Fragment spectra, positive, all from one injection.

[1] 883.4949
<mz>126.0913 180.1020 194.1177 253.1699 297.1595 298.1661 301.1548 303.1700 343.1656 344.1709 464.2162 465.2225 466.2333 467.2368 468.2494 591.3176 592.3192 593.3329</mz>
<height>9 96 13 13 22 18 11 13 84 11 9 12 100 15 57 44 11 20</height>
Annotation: No confident formula. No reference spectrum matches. RT = 228 s

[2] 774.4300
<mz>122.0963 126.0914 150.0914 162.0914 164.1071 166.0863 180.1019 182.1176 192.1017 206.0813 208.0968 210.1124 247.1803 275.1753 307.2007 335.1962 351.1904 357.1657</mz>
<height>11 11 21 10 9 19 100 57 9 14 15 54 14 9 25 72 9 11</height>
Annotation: Small ions: 122.0963 C8H12N+. No confident formula. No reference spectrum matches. RT = 229 s

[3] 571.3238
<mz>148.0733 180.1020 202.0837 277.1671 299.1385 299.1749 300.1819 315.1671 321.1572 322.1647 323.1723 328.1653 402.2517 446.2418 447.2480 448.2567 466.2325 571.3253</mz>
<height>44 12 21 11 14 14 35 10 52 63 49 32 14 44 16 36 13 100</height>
<label>"C7H11NNaO+" "C10H14NO2+" "" "" "" "" "" "C16H24N2NaO3+" "" "" "" "" "" "" "" "" "C29H33NNaO3+" "C32H44N4NaO4+ (precursor)"</label>
Annotation: Best ion formula, uncertain: C32H44N4NaO4+. (p = 0.66). RT = 222 s

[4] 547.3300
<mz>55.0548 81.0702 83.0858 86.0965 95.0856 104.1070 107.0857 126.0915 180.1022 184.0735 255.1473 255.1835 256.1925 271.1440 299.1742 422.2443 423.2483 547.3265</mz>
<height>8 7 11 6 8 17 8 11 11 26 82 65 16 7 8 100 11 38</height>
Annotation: Small ions: 107.0857 C8H11+, 104.1070 C5H14NO+, 95.0856 C7H11+, 86.0965 C5H12N+, 83.0858 C6H11+, 81.0702 C6H9+, 55.0548 C4H7+. Commonly read as 104.1070 (choline), though other structures fit. No confident formula. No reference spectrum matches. RT = 232 s

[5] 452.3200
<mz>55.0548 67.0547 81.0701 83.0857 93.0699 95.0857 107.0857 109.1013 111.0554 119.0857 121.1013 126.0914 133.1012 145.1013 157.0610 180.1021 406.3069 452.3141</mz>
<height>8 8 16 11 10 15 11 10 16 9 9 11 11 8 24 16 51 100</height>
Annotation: Small ions: 145.1013 C11H13+, 119.0857 C9H11+, 111.0554 C5H7N2O+, 109.1013 C8H13+, 107.0857 C8H11+, 95.0857 C7H11+, 93.0699 C7H9+, 83.0857 C6H11+, 81.0701 C6H9+, 67.0547 C5H7+, 55.0548 C4H7+. No confident formula. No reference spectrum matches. RT = 233 s

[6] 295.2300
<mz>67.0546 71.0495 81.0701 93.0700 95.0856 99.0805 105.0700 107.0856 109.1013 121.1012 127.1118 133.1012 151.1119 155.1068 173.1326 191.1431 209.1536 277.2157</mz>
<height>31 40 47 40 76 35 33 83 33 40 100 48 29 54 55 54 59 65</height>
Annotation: Small ions: 95.0856 C7H11+, 93.0700 C7H9+, 81.0701 C6H9+, 67.0546 C5H7+. No confident formula. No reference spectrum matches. RT = 232 s

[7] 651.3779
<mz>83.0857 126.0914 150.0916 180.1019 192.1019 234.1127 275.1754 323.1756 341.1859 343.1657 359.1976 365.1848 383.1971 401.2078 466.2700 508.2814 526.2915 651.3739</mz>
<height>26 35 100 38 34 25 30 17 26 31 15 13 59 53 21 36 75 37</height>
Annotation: Small ions: 83.0857 C6H11+. No confident formula. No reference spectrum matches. RT = 238 s

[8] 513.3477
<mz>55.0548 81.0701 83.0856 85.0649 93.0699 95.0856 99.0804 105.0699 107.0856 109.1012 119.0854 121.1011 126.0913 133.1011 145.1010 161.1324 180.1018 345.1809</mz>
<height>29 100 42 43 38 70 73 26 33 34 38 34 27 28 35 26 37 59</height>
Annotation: Small ions: 161.1324 C12H17+, 145.1010 C11H13+, 119.0854 C9H11+, 109.1012 C8H13+, 107.0856 C8H11+, 105.0699 C8H9+, 95.0856 C7H11+, 93.0699 C7H9+, 83.0856 C6H11+, 81.0701 C6H9+, 55.0548 C4H7+. Tentative formulas, best first: C34H45N2O2+ 0.10. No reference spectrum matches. RT = 221 s

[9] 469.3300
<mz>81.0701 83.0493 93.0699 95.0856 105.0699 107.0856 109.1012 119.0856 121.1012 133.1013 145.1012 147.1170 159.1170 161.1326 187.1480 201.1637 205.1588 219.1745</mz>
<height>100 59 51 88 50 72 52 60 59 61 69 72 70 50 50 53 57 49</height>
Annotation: Small ions: 161.1326 C12H17+, 159.1170 C12H15+, 147.1170 C11H15+, 145.1012 C11H13+, 119.0856 C9H11+, 109.1012 C8H13+, 107.0856 C8H11+, 105.0699 C8H9+, 95.0856 C7H11+, 93.0699 C7H9+, 81.0701 C6H9+. No confident formula. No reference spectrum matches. RT = 236 s

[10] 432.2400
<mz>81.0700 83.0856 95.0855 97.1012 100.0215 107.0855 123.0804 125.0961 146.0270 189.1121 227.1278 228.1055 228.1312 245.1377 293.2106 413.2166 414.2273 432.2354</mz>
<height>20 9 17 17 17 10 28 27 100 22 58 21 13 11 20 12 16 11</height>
<label>"C6H9+" "C6H11+" "C7H11+" "C7H13+" "C4H6NS+" "C8H11+" "C8H11O+" "C8H13O+" "C5H8NO2S+" "C9H17O4+" "C12H19O4+" "C11H18NO2S+" "" "C12H21O5+" "C18H29O3+" "" "" ""</label>
Annotation: Ion C21H38NO6S+, likely [M+H]+ of C21H37NO6S; structure open. A better scan would help confirm this. (p = 0.72). RT = 226 s

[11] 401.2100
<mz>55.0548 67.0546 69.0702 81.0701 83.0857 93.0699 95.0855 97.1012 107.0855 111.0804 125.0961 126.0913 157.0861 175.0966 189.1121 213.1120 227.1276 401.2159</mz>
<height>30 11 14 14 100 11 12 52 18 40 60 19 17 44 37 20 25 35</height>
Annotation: Small ions: 107.0855 C8H11+, 97.1012 C7H13+, 95.0855 C7H11+, 93.0699 C7H9+, 83.0857 C6H11+, 81.0701 C6H9+, 69.0702 C5H9+, 67.0546 C5H7+, 55.0548 C4H7+. Tentative formulas, best first: C19H33N2O5S+ 0.19. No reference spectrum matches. RT = 223 s

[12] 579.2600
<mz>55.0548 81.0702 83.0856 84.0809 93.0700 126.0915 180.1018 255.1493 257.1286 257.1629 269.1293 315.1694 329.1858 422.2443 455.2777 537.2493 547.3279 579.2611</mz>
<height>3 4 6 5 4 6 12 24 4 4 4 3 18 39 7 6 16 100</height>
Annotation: Losses from the precursor: C2H2O to 537.2493. Small ions: 93.0700 C7H9+, 84.0809 C5H10N+, 83.0856 C6H11+, 81.0702 C6H9+, 55.0548 C4H7+. No confident formula. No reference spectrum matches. RT = 235 s

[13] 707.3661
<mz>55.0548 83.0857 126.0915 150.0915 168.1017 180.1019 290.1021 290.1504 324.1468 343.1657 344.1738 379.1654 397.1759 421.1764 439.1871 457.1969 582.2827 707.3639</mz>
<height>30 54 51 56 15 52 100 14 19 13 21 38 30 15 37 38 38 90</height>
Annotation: Small ions: 83.0857 C6H11+, 55.0548 C4H7+. No confident formula. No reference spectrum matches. RT = 239 s

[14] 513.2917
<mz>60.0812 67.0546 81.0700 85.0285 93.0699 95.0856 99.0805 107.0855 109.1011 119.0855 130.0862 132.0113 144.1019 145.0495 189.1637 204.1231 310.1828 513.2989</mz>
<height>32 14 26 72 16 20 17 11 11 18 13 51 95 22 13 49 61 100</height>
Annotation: Small ions: 119.0855 C9H11+, 109.1011 C8H13+, 107.0855 C8H11+, 95.0856 C7H11+, 93.0699 C7H9+, 85.0285 C4H5O2+, 81.0700 C6H9+, 67.0546 C5H7+, 60.0812 C3H10N+. Commonly read as 85.0285 (the acylcarnitine marker), though other structures fit. No confident formula. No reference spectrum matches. RT = 226 s

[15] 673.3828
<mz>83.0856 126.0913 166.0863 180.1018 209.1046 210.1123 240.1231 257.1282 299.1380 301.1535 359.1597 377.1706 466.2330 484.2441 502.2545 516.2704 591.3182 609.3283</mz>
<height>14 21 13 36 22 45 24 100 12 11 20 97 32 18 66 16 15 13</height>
<label>"C6H11+" "C7H12NO+" "C9H12NO2+" "C10H14NO2+" "" "C11H16NO3+" "C12H18NO4+" "C15H17N2O2+" "C17H19N2O3+" "C17H21N2O3+" "C19H23N2O5+" "C19H25N2O6+" "C26H32N3O5+" "C26H34N3O6+" "C26H36N3O7+" "" "C33H43N4O6+ loss of C2H10O3" "C33H45N4O7+ loss of C2H8O2"</label>
Annotation: Best ion formula, uncertain: C35H53N4O9+. (p = 0.53). RT = 225 s

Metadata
Source: Homo sapiens
Acquired on: Q Exactive
Preparation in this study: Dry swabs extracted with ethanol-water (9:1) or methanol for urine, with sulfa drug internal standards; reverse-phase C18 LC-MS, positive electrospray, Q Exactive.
Method: C18 positive ESI, Q Exactive
Material: feces
Extract: ethanol-water (9:1)
Clinical group: healthy
Study: Amerindians UrbanizationGradient
Keywords: feces, urine, skin, urban
